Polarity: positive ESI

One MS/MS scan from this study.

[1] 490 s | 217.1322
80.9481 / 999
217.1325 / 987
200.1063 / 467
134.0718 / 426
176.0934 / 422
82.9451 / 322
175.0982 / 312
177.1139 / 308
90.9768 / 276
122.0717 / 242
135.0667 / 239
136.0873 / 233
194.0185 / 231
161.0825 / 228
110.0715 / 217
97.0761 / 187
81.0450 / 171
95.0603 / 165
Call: Precursor loses NH3 to 200.1063. Fragments with one fitting formula: 161.0825 C8H9N4+, 97.0761 C5H9N2+, 95.0603 C5H7N2+, 81.0450 C4H5N2+. Formula: undetermined. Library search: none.
